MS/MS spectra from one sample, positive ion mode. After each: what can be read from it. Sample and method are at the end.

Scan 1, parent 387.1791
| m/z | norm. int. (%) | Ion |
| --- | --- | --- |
| 97.065 | 4 | C6H9O+ |
| 123.042 | 4 |  |
| 123.080 | 5 |  |
| 135.080 | 4 | C9H11O+ |
| 287.147 | 20 |  |
| 295.169 | 4 | C20H23O2+ (loss of C2H4O4) |
| 341.174 | 5 | C21H25O4+ (loss of CH2O2) |
| 343.189 | 3 |  |
| 369.169 | 9 | C22H25O5+ (loss of H2O) |
| 387.179 | 100 | precursor |
Assignment: Ion formula probably C22H27O6+. This ion alone may not settle the call. (p = 0.68). RT = 7.2 min

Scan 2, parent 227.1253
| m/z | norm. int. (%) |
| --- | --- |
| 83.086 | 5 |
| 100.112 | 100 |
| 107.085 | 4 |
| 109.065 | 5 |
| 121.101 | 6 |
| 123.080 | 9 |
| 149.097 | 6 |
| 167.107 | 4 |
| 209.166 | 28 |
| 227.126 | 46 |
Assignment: Ion formula probably C10H20NaO4+. The call may need more than this one scan. Some main peaks are unassigned, so the spectrum may be mixed. RT = 7.3 min

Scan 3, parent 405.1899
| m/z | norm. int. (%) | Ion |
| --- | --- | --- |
| 95.086 | 5 | C7H11+ |
| 159.117 | 5 | C12H15+ |
| 161.096 | 4 | C11H13O+ |
| 313.181 | 5 | C20H25O3+ (loss of C2H4O4) |
| 341.175 | 7 | C21H25O4+ (loss of CH2O2 + H2O) |
| 359.186 | 5 | C21H27O5+ (loss of CH2O2) |
| 369.169 | 5 | C22H25O5+ (loss of 2 H2O) |
| 387.178 | 12 |  |
| 387.219 | 5 |  |
| 405.190 | 100 | precursor |
Assignment: C22H29O7+; most likely C22H28O7 as [M+H]+. No structure assigned. (p = 0.86). RT = 7.3 min

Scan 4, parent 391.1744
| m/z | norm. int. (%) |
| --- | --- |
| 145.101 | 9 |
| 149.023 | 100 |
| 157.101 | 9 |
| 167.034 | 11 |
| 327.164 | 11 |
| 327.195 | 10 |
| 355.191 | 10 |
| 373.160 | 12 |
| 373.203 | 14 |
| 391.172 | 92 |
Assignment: Formula candidates: C21H27O7+ (79% of fragment height). The first would be C21H26O7 as [M+H]+. If C21H27O7+: peaks explained: 167.034 C8H7O4+, 157.101 C12H13+, 149.023 C8H5O3+, 145.101 C11H13+. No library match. RT = 7.3 min

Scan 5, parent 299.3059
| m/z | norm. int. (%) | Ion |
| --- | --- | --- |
| 81.070 | 2 | C6H9+ |
| 100.112 | 20 | C6H14N+ (loss of C12H25NO) |
| 107.086 | 1 |  |
| 109.101 | 2 |  |
| 121.100 | 1 |  |
| 123.081 | 1 |  |
| 123.117 | 3 | C9H15+ (loss of C9H24N2O) |
| 133.101 | 1 |  |
| 240.232 | 40 | C15H30NO+ (loss of C3H9N) |
| 299.306 | 100 | precursor |
Assignment: C18H39N2O+; most likely C18H38N2O as [M+H]+. No structure assigned. (p = 0.76). RT = 7.4 min

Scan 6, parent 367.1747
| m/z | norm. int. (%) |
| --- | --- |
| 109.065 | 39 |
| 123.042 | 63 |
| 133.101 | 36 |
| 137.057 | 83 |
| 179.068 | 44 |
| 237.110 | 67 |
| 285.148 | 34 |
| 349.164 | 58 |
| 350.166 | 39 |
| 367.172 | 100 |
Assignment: Mass differences fit H2O to 349.164. Small ions: 133.101 C10H13+, 109.065 C7H9O+. Formula: undetermined. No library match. RT = 7.4 min

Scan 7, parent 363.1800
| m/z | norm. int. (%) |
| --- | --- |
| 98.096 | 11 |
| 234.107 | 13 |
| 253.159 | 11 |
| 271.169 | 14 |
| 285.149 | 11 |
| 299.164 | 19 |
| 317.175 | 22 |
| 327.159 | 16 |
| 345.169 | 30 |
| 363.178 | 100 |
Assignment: Mass differences fit H2O to 345.169, 2 H2O to 327.159, CH2O2 to 317.175, CH2O2 + H2O to 299.164. Small ions: 98.096 C6H12N+. Formula: undetermined. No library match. RT = 7.4 min

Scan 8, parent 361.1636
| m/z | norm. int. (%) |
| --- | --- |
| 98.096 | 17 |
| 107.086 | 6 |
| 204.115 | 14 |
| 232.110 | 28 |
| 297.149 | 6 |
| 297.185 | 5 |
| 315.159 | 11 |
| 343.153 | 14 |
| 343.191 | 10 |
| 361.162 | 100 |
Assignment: Mass differences fit H2O to 343.153, CH2O2 to 315.159. Small ions: 107.086 C8H11+, 98.096 C6H12N+. Formula candidates: C15H26ClN4O4+ (86% of fragment height). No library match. RT = 7.4 min

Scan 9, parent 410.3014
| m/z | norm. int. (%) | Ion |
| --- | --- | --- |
| 114.055 | 33 | C5H8NO2+ |
| 170.154 | 56 | C10H20NO+ |
| 196.133 | 71 | C11H18NO2+ |
| 198.149 | 100 | C11H20NO2+ |
| 323.197 | 51 | C17H27N2O4+ (loss of C5H13N) |
| 329.175 | 21 |  |
| 357.169 | 20 |  |
| 375.180 | 40 |  |
| 393.192 | 25 |  |
| 410.304 | 56 | precursor |
Assignment: C22H40N3O4+; most likely C22H39N3O4 as [M+H]+. No structure assigned. (p = 0.82). RT = 7.4 min

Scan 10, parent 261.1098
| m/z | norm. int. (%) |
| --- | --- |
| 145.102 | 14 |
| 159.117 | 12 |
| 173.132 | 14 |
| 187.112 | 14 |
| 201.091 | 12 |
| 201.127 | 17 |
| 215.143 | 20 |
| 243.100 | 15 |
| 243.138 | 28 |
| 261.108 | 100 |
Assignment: Mass differences fit H2O to 243.100. Small ions: 159.117 C12H15+, 145.102 C11H13+. Formula: undetermined. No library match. RT = 7.4 min

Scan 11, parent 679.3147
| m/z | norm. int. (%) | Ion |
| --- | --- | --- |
| 95.049 | 4 | C6H7O+ |
| 107.086 | 4 | C8H11+ |
| 155.032 | 3 | C5H8NaO4+ |
| 283.188 | 4 | C14H28NaO4+ |
| 287.074 | 16 | C10H16NaO8+ |
| 357.171 | 3 |  |
| 415.230 | 15 | C19H36NaO8+ |
| 419.120 | 12 |  |
| 547.273 | 28 | C24H44NaO12+ (loss of C5H8O4) |
| 679.314 | 100 | precursor |
Assignment: C29H52NaO16+; most likely C29H52O16 as [M+Na]+. No structure assigned. (p = 0.75). RT = 7.4 min

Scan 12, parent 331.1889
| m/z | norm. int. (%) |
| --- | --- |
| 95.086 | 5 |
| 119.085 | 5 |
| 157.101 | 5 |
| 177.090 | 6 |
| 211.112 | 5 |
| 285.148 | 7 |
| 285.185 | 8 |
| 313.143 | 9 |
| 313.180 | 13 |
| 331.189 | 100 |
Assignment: Small ions: 157.101 C12H13+, 119.085 C9H11+, 95.086 C7H11+. Formula: undetermined. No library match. RT = 7.5 min

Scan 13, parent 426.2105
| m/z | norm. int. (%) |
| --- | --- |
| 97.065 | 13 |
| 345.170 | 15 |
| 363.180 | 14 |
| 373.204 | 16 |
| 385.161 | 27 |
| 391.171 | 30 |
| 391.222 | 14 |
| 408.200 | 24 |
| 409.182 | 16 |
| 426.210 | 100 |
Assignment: Mass differences fit H2O to 408.200. Small ions: 97.065 C6H9O+. Formula: undetermined. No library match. RT = 7.5 min

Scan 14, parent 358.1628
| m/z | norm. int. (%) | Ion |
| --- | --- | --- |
| 97.065 | 3 |  |
| 206.079 | 100 | C9H13NNaO3+ (loss of C9H12O2) |
| 277.180 | 2 |  |
| 281.004 | 8 |  |
| 305.175 | 2 |  |
| 314.173 | 93 | C17H25NNaO3+ (loss of CO2) |
| 317.137 | 2 |  |
| 323.148 | 3 |  |
| 323.185 | 5 |  |
| 358.164 | 56 | precursor |
Assignment: C18H25NNaO5+; most likely C18H25NO5 as [M+Na]+. No structure assigned. (p = 0.88). RT = 7.5 min

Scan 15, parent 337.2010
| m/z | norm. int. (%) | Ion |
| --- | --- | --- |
| 107.086 | 40 | C8H11+ |
| 121.065 | 46 | C8H9O+ |
| 123.080 | 37 |  |
| 235.133 | 48 | C14H19O3+ (loss of C5H10O2) |
| 245.154 | 39 | C16H21O2+ (loss of C3H8O3) |
| 301.108 | 46 |  |
| 301.178 | 46 |  |
| 319.155 | 58 |  |
| 319.191 | 47 | C19H27O4+ (loss of H2O) |
| 337.201 | 100 | precursor |
Assignment: Ion formula probably C19H29O5+. (p = 0.54). RT = 7.5 min

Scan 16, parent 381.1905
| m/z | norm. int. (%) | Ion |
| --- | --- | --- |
| 107.086 | 28 | C8H11+ |
| 109.065 | 27 | C7H9O+ |
| 119.086 | 20 | C9H11+ |
| 177.091 | 21 | C11H13O2+ |
| 209.079 | 22 |  |
| 345.170 | 27 | C20H25O5+ (loss of 2 H2O) |
| 346.173 | 22 |  |
| 363.180 | 28 | C20H27O6+ (loss of H2O) |
| 364.182 | 23 |  |
| 381.191 | 100 | precursor |
Assignment: Ion formula probably C20H29O7+. A better scan would help confirm this. (p = 0.88). RT = 7.6 min

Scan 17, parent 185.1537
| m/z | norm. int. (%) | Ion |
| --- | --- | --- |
| 81.070 | 32 | C6H9+ (loss of C5H12O2) |
| 84.960 | 53 |  |
| 85.065 | 26 | C5H9O+ (loss of C6H12O) |
| 93.070 | 41 | C7H9+ (loss of C4H12O2) |
| 107.086 | 44 | C8H11+ (loss of C3H10O2) |
| 109.101 | 100 | C8H13+ (loss of C3H8O2) |
| 121.101 | 33 | C9H13+ (loss of C2H8O2) |
| 123.117 | 42 | C9H15+ (loss of C2H6O2) |
| 149.133 | 56 | C11H17+ (loss of 2 H2O) |
| 185.154 | 66 | precursor |
Assignment: C11H21O2+; most likely C11H20O2 as [M+H]+. No structure assigned. (p = 0.90). RT = 7.6 min

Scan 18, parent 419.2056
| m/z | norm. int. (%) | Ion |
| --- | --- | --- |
| 95.049 | 10 | C6H7O+ |
| 107.086 | 11 | C8H11+ |
| 109.065 | 10 | C7H9O+ |
| 119.085 | 11 | C9H11+ |
| 123.042 | 13 |  |
| 145.101 | 10 | C11H13+ |
| 197.079 | 9 |  |
| 355.191 | 9 | C22H27O4+ (loss of CH2O2 + H2O) |
| 401.195 | 14 | C23H29O6+ (loss of H2O) |
| 419.204 | 100 | precursor |
Assignment: Ion formula probably C23H31O7+. A better scan would help confirm this. (p = 0.78). RT = 7.7 min

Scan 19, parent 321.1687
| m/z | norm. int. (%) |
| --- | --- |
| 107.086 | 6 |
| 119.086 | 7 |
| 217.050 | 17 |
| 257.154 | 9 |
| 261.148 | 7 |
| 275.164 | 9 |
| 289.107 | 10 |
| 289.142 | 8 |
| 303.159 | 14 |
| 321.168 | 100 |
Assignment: Mass differences fit H2O to 303.159, CH4O to 289.142, CH2O2 to 275.164, CH2O2 + H2O to 257.154. Small ions: 119.086 C9H11+, 107.086 C8H11+. Formula: undetermined. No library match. RT = 7.7 min

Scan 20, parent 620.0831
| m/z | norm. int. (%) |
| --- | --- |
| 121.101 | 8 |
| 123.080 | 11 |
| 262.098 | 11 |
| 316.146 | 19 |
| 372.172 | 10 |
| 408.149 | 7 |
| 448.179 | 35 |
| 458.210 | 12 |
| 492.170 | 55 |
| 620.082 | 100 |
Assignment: Small ions: 121.101 C9H13+. Formula: undetermined. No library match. RT = 7.7 min

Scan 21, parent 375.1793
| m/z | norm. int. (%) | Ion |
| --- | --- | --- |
| 109.065 | 6 | C7H9O+ |
| 145.101 | 7 | C11H13+ |
| 171.117 | 5 | C13H15+ |
| 247.131 | 34 |  |
| 283.170 | 5 | C19H23O2+ (loss of C2H4O4) |
| 329.175 | 8 | C20H25O4+ (loss of CH2O2) |
| 339.196 | 5 |  |
| 357.170 | 14 | C21H25O5+ (loss of H2O) |
| 357.207 | 7 |  |
| 375.178 | 100 | precursor |
Assignment: The ion is C21H27O6+. A better scan would help confirm this. (p = 0.96). RT = 7.7 min

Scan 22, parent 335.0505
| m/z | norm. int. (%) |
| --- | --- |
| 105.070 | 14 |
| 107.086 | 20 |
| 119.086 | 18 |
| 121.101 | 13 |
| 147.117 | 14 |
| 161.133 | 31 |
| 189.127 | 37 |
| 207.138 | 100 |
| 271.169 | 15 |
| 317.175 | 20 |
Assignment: Small ions: 121.101 C9H13+, 119.086 C9H11+, 107.086 C8H11+, 105.070 C8H9+. Formula: undetermined. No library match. RT = 7.7 min

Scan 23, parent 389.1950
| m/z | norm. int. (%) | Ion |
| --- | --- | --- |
| 95.086 | 5 | C7H11+ |
| 107.086 | 6 | C8H11+ |
| 209.133 | 6 | C16H17+ (loss of C6H12O6) |
| 283.169 | 5 | C19H23O2+ (loss of C3H6O4) |
| 297.185 | 7 | C20H25O2+ (loss of C2H4O4) |
| 325.179 | 7 | C21H25O3+ (loss of CH2O2 + H2O) |
| 343.190 | 8 | C21H27O4+ (loss of CH2O2) |
| 353.174 | 5 | C22H25O4+ (loss of 2 H2O) |
| 371.185 | 17 | C22H27O5+ (loss of H2O) |
| 389.194 | 100 | precursor |
Assignment: The ion is C22H29O6+. A better scan would help confirm this. (p = 0.97). RT = 7.7 min

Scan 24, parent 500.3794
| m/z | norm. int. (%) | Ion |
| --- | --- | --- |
| 95.085 | 3 |  |
| 97.065 | 4 |  |
| 99.080 | 6 | C6H11O+ |
| 101.096 | 4 |  |
| 115.075 | 10 | C6H11O2+ |
| 117.091 | 100 | C6H13O2+ |
| 175.133 | 46 | C9H19O3+ |
| 233.174 | 13 | C12H25O4+ |
| 447.347 | 3 |  |
| 483.354 | 7 | C24H51O9+ (loss of NH3) |
Assignment: Likely PPG (8), CC(O)COC(C)COC(C)COC(C)COC(C)COC(C)COC(C)COC(C)CO (C24H50O9, [M+NH4]+). Likely class: Organooxygen compounds. (p = 0.75). RT = 7.8 min.
Ranked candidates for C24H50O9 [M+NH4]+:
PPG (8), CC(O)COC(C)COC(C)COC(C)COC(C)COC(C)COC(C)COC(C)CO, p=0.75
OCCCOCCCOCCCOCCCOCCCOCCCOCCCOCCCO, p=0.05
CC(O)COC(C)COC(C)COC(C)COCC(C)OCC(C)OCC(C)OCC(C)O, p=0.04
something else, p=0.16

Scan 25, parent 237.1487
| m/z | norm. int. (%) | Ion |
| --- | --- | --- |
| 105.034 | 27 | C7H5O+ (loss of C7H16O2) |
| 163.075 | 24 | C10H11O2+ (loss of C4H10O) |
| 173.133 | 12 | C13H17+ (loss of CH2O2 + H2O) |
| 177.091 | 12 | C11H13O2+ (loss of C3H8O) |
| 177.127 | 23 | C12H17O+ (loss of C2H4O2) |
| 179.107 | 14 | C11H15O2+ (loss of C3H6O) |
| 191.107 | 57 | C12H15O2+ (loss of C2H6O) |
| 191.143 | 14 | C13H19O+ (loss of CH2O2) |
| 219.138 | 33 | C14H19O2+ (loss of H2O) |
| 237.148 | 100 | precursor |
Assignment: C14H21O3+; most likely C14H20O3 as [M+H]+. No structure assigned. A better scan would help confirm this. (p = 0.84). RT = 7.8 min

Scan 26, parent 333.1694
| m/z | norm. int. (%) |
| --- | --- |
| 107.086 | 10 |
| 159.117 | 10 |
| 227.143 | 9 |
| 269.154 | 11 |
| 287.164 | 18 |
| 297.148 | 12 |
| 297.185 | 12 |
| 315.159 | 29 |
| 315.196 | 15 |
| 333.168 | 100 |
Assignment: Mass differences fit H2O to 315.159, 2 H2O to 297.148, CH2O2 to 287.164, CH2O2 + H2O to 269.154. Small ions: 159.117 C12H15+, 107.086 C8H11+. Formula: undetermined. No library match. RT = 7.8 min

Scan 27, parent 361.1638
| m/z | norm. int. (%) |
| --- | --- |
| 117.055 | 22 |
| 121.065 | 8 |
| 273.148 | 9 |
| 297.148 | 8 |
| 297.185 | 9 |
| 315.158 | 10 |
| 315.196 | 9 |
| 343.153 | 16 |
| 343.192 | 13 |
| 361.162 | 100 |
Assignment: Mass differences fit H2O to 343.153, CH2O2 to 315.158, CH2O2 + H2O to 297.148. Small ions: 121.065 C8H9O+, 117.055 C5H9O3+. Formula: undetermined. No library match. RT = 7.8 min

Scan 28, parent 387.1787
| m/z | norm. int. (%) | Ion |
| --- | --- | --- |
| 206.154 | 5 |  |
| 207.158 | 12 |  |
| 224.166 | 10 |  |
| 225.168 | 20 |  |
| 295.172 | 7 |  |
| 341.175 | 5 |  |
| 343.189 | 6 | C19H28NaO4+ (loss of CO2) |
| 369.169 | 7 |  |
| 369.205 | 6 |  |
| 387.178 | 100 | precursor |
Assignment: C20H28NaO6+; most likely C20H28O6 as [M+Na]+. No structure assigned. A better scan would help confirm this. (p = 0.90). RT = 7.8 min

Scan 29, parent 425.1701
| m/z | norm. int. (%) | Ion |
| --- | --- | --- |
| 123.042 | 21 |  |
| 123.080 | 14 |  |
| 237.110 | 39 |  |
| 243.113 | 13 | C14H15N2O2+ (loss of C9H10O4) |
| 305.129 | 18 | C19H17N2O2+ (loss of C4H8O4) |
| 323.139 | 81 | C19H19N2O3+ (loss of C4H6O3) |
| 337.154 | 14 | C20H21N2O3+ (loss of C3H4O3) |
| 365.150 | 100 | C21H21N2O4+ (loss of C2H4O2) |
| 383.160 | 35 | C21H23N2O5+ (loss of C2H2O) |
| 407.157 | 25 |  |
Assignment: C23H25N2O6+; most likely C23H24N2O6 as [M+H]+. No structure assigned. (p = 0.83). RT = 7.8 min

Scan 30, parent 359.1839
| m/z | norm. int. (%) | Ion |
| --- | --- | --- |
| 97.065 | 3 | C6H9O+ |
| 107.086 | 3 | C8H11+ |
| 119.086 | 3 | C9H11+ |
| 123.042 | 4 | C5H8NaO2+ |
| 123.081 | 3 |  |
| 161.097 | 3 | C11H13O+ (loss of C8H15NaO4) |
| 213.128 | 3 | C15H17O+ (loss of C4H11NaO4) |
| 313.181 | 5 |  |
| 341.175 | 8 |  |
| 359.184 | 100 | precursor |
Assignment: Ion formula probably C19H28NaO5+. This ion alone may not settle the call. (p = 0.74). RT = 7.8 min

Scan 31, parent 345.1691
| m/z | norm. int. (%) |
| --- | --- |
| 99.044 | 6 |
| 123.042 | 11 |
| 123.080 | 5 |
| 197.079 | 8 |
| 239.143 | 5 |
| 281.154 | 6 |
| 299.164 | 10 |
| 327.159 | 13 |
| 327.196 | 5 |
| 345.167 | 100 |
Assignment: Mass differences fit H2O to 327.159, CH2O2 to 299.164, CH2O2 + H2O to 281.154. Small ions: 99.044 C5H7O2+. Formula: undetermined. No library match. RT = 7.9 min

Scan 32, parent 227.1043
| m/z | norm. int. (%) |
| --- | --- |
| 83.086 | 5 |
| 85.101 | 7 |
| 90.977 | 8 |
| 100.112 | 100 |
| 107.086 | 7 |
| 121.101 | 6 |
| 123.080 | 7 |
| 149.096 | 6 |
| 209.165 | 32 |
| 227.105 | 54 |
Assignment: The ion is C13H16NaO2+. This ion alone may not settle the call. Some main peaks are unassigned, so the spectrum may be mixed. RT = 7.9 min

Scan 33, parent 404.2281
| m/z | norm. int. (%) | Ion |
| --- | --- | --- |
| 87.044 | 5 | C4H7O2+ |
| 93.070 | 10 | C7H9+ |
| 117.055 | 100 | C5H9O3+ |
| 121.065 | 55 | C8H9O+ |
| 135.081 | 4 | C9H11O+ |
| 147.081 | 4 |  |
| 161.081 | 8 | C7H13O4+ |
| 165.091 | 30 | C10H13O2+ |
| 209.117 | 9 | C12H17O3+ (loss of C7H17NO5) |
| 369.170 | 3 |  |
Assignment: [M+NH4]+ of C19H30O8; best candidate, uncertain: COC(=O)COCCOCCOCCOCCOCCOc1ccccc1. Likely class: Phenol ethers. (p = 0.68). RT = 7.9 min.
Ranked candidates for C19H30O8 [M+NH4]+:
COC(=O)COCCOCCOCCOCCOCCOc1ccccc1, p=0.68
something else, p=0.32

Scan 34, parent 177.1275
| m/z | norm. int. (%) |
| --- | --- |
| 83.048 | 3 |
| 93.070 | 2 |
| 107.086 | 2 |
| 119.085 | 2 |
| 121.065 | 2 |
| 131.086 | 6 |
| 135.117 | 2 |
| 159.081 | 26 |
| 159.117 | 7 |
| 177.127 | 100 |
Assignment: The ion is C12H17O+. RT = 7.9 min

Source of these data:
Source given for the study: environmental samples
Mass spectrometer: Q Exactive
Run details: extract: PPL solid-phase extraction, methanol eluate; material: seawater dissolved organic matter extract; setting: dark incubation experiment
Title: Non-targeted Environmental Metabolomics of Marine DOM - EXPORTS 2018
